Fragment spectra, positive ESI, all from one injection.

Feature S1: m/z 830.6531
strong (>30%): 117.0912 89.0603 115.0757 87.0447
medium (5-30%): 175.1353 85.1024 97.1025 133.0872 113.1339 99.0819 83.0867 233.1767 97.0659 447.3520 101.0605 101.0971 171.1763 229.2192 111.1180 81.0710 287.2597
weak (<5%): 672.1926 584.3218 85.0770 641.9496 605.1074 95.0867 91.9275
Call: Low-mass fragments fit 117.0912 C6H13O2+, 115.0757 C6H11O2+, 89.0603 C4H9O2+, 87.0447 C4H7O2+. Possible markers: 89.0603 (polyethylene glycol unit). It comes off at 6.2 min.

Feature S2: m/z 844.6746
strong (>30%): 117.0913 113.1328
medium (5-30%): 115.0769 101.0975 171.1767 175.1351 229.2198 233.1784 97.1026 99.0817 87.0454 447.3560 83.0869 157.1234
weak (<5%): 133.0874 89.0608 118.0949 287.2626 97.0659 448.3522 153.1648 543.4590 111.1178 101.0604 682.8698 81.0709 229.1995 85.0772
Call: Low-mass fragments fit 117.0913 C6H13O2+, 113.1328 C8H17+. It comes off at 6.4 min.

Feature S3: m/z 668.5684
strong (>30%): 85.1017 [C6H13+] 117.0912 [C6H13O2+] 285.2784 [C18H37O2+]
medium (5-30%): 227.2368 [C15H31O+] 99.1183 175.1328 [C9H19O3+] 97.1026 169.1973 101.0976 113.1339 111.1179 286.2863 447.3534
weak (<5%): 85.0768 86.1056 127.1494 115.0767 448.3539 233.1777 118.0955 251.1872 99.0813 658.5684 170.1994 95.0864 624.3472 87.0453
Call: Likely formula C36H74O9 ([M+NH4]+, ion C36H78NO9+). This scan alone may not settle the call. It comes off at 6.5 min.
Candidates for C36H74O9 [M+NH4]+, with the chance of each: CCCCCCCCCCOCCOCCOCCOCCOCCOCCOCCOCCOCCCCCCCCCC, p=0.19 | CCCCCCCCCCCCCCCCCCCCOCCOCCOCCOCCOCCOCCOCCOCCO (in silico), p=0.05 | other, p=0.76

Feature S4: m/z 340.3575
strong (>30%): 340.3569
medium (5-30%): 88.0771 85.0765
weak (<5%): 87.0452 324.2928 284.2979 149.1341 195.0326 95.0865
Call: Composition C22H46NO+; not identified further. This scan alone may not settle the call. It comes off at 6.3 min.

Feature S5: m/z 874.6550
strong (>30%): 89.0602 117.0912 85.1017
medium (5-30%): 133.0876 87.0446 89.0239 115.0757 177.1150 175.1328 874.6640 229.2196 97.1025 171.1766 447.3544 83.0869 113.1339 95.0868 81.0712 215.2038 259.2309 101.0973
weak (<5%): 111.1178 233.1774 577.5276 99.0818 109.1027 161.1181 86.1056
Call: Low-mass fragments fit 117.0912 C6H13O2+, 115.0757 C6H11O2+, 89.0602 C4H9O2+, 89.0239 C3H5O3+, 87.0446 C4H7O2+, 85.1017 C6H13+. Possible markers: 89.0602 (polyethylene glycol unit). It comes off at 6.1 min.

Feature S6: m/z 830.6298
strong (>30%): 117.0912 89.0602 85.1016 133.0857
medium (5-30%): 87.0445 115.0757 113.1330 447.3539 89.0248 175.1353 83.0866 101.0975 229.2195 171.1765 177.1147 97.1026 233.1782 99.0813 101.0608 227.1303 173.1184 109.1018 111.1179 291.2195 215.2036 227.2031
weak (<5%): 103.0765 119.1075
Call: Low-mass fragments fit 117.0912 C6H13O2+, 115.0757 C6H11O2+, 113.1330 C8H17+, 109.1018 C8H13+, 89.0602 C4H9O2+, 87.0445 C4H7O2+, 85.1016 C6H13+. Possible markers: 89.0602 (polyethylene glycol unit). It comes off at 6.2 min.

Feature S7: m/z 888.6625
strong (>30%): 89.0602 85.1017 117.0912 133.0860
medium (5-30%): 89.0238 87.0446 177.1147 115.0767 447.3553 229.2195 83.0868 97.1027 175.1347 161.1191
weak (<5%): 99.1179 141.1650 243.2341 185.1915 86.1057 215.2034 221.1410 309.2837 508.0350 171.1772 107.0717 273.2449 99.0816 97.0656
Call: Low-mass fragments fit 133.0860 C6H13O3+, 117.0912 C6H13O2+, 89.0602 C4H9O2+, 89.0238 C3H5O3+, 87.0446 C4H7O2+, 85.1017 C6H13+. Possible markers: 133.0860 (polyethylene glycol unit), 89.0602 (polyethylene glycol unit). It comes off at 6.3 min.

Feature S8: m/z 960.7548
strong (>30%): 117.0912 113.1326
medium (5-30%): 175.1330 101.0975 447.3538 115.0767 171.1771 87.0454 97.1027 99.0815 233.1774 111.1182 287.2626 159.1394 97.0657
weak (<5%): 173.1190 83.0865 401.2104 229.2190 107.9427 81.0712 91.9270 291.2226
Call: Low-mass fragments fit 117.0912 C6H13O2+, 113.1326 C8H17+. It comes off at 6.6 min.

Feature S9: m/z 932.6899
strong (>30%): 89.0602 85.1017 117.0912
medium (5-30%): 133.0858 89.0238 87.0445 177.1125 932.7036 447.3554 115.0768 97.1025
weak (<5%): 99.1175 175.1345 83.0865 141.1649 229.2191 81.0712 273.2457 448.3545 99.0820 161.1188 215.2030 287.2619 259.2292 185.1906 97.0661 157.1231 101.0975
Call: Low-mass fragments fit 133.0858 C6H13O3+, 117.0912 C6H13O2+, 89.0602 C4H9O2+, 89.0238 C3H5O3+, 87.0445 C4H7O2+, 85.1017 C6H13+. Possible markers: 133.0858 (polyethylene glycol unit), 89.0602 (polyethylene glycol unit). It comes off at 6.2 min.

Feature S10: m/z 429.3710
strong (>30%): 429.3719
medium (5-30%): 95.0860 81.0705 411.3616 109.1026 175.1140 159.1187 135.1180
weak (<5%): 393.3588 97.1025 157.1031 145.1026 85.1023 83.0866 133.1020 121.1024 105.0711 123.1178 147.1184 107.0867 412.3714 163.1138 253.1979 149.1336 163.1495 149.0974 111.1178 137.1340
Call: Composition C29H49O2+; not identified further. This scan alone may not settle the call. It comes off at 6.4 min.

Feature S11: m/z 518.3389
strong (>30%): 363.1715 [C20H28O4P+] 307.1089 [C16H20O4P+] 419.2339 [C24H36O4P+] 251.0464 [C12H12O4P+]
medium (5-30%): 364.1755 475.2967 [C28H44O4P+] 420.2384 308.1122 252.0523
weak (<5%): 476.3046 85.0770 365.1840 89.0605 133.0869 309.1198 78.0752 87.0926 347.7377 112.0879 86.9350 95.0864 83.9022
Call: Ion formula probably C30H49NO4P+. It comes off at 6.4 min.

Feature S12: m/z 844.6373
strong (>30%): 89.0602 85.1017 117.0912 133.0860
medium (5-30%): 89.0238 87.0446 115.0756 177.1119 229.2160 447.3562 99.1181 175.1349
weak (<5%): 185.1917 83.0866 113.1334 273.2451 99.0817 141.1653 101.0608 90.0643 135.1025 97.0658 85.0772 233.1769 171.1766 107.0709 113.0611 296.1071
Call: Low-mass fragments fit 133.0860 C6H13O3+, 117.0912 C6H13O2+, 115.0756 C6H11O2+, 89.0602 C4H9O2+, 89.0238 C3H5O3+, 87.0446 C4H7O2+, 85.1017 C6H13+. Possible markers: 133.0860 (polyethylene glycol unit), 89.0602 (polyethylene glycol unit). It comes off at 6.3 min.

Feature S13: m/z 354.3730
strong (>30%): 354.3727 [C23H48NO+ precursor]
medium (5-30%): 284.2947 [C18H38NO+]
weak (<5%): 89.0611 283.1794 308.9058 95.0865 285.3008 88.0767 88.1132 81.0711 133.0869 309.9061 236.7419 112.0881 109.1022 158.1564 95.0812
Call: Likely amylamine-C18:0, CCCCCCCCCCCCCCCCCC(=O)NCCCCC or a close isomer (C23H47NO, [M+H]+). Class: Fatty Acyls. It comes off at 6.4 min.
Candidates for C23H47NO [M+H]+, with the chance of each: N-(3-methylbutyl)octadecanamide, CCCCCCCCCCCCCCCCCC(=O)NCCC(C)C, p=0.07 | amylamine-C18:0, CCCCCCCCCCCCCCCCCC(=O)NCCCCC, p=0.05 | CCCCCCCCCCCCCCCCCC(=O)NCC(C)CC (in silico), p=0.04 | other, p=0.84

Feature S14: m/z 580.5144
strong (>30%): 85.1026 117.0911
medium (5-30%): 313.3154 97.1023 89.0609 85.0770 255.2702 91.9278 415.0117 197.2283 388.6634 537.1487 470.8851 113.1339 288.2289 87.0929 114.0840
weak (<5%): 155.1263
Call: Ion formula probably C32H70NO7+. This scan alone may not settle the call. It comes off at 6.6 min.

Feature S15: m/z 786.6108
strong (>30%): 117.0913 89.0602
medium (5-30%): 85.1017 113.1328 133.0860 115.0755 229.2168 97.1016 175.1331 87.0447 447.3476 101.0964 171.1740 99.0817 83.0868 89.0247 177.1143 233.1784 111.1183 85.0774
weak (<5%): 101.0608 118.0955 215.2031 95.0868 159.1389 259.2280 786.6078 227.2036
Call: Low-mass fragments fit 133.0860 C6H13O3+, 117.0913 C6H13O2+, 115.0755 C6H11O2+, 113.1328 C8H17+, 101.0964 C6H13O+, 97.1016 C7H13+, 89.0602 C4H9O2+, 87.0447 C4H7O2+, 85.1017 C6H13+. Possible markers: 133.0860 (polyethylene glycol unit), 89.0602 (polyethylene glycol unit). It comes off at 6.2 min.

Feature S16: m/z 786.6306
strong (>30%): 117.0912 [C6H13O2+] 113.1327 [C8H17+]
medium (5-30%): 101.0965 [C6H13O+] 97.1017 [C7H13+] 175.1354 [C12H17N+•] 115.0755 [C6H11O2+] 171.1768 229.2159 [C14H29O2+] 447.3452 233.1743 [C12H25O4+] 87.0447 [C4H7O2+] 89.0602 83.0861 [C6H11+] 111.1173 [C8H15+] 99.0809 [C6H11O+] 287.2626 118.0961 119.1079 85.1026
weak (<5%): 230.2215 97.0662 101.0607 159.1395 131.0717 227.2021 448.3578 114.1372 133.0873
Call: Likely formula C41H84O12 ([M+NH4]+, ion C41H88NO12+). It comes off at 6.2 min.
Candidates for C41H84O12 [M+NH4]+, with the chance of each: CCCCCCCCOCC(C)OCC(C)OCC(C)OCC(C)OCC(C)OCC(C)OCC(C)OCC(C)OCC(C)OCC(C)OCC(C)O (in silico), p=0.12 | other, p=0.88

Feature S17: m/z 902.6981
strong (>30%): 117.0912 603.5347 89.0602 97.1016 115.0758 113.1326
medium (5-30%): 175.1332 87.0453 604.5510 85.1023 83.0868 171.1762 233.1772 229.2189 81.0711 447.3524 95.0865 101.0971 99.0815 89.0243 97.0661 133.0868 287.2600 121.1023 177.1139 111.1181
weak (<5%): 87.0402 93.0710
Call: Low-mass fragments fit 117.0912 C6H13O2+, 115.0758 C6H11O2+, 113.1326 C8H17+, 97.1016 C7H13+, 89.0602 C4H9O2+. Possible markers: 89.0602 (polyethylene glycol unit). It comes off at 6.4 min.

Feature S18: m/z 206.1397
strong (>30%): 137.0822 [C6H9N4+] 206.1397 [C10H16N5+ precursor] 165.1134 [C8H13N4+] 164.0951 124.0872 [C6H10N3+] 148.0868 [C8H10N3+] 163.0975 [C8H11N4+] 122.0714 [C6H8N3+] 110.0716 [C5H8N3+] 115.9643 112.0874 [C5H10N3+] 97.0765 [C5H9N2+] 109.0763 [C6H9N2+] 189.1131 [C10H13N4+] 179.0929 95.0608 [C5H7N2+] 123.0919 [C7H11N2+]
medium (5-30%): 165.0787 164.1203 83.0610 [C4H7N2+] 166.1104 98.0718 [C4H8N3+] 161.0819 [C8H9N4+] 111.0920 [C6H11N2+] 149.0840 138.1024 [C7H12N3+] 150.1043 136.0886
Call: Ion formula probably C10H16N5+. It comes off at 6.6 min.

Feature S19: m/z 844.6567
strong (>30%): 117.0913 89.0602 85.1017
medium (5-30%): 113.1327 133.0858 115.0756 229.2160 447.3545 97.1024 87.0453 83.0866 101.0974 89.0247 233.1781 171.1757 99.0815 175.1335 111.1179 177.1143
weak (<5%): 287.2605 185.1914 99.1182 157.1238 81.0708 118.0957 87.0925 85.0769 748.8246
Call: Low-mass fragments fit 133.0858 C6H13O3+, 117.0913 C6H13O2+, 115.0756 C6H11O2+, 113.1327 C8H17+, 89.0602 C4H9O2+, 85.1017 C6H13+. Possible markers: 133.0858 (polyethylene glycol unit), 89.0602 (polyethylene glycol unit). It comes off at 6.3 min.

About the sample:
Study organism: Bike
MS platform: Q Exactive
Preparation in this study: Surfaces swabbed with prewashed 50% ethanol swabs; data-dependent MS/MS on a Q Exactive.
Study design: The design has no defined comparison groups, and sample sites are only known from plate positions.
Setting: bike and helmet surfaces
Material: swab of bike, helmet or lock surface
Extract: 50% ethanol swab
Data set: Wide MS Course Human Habitat Group 1
MassIVE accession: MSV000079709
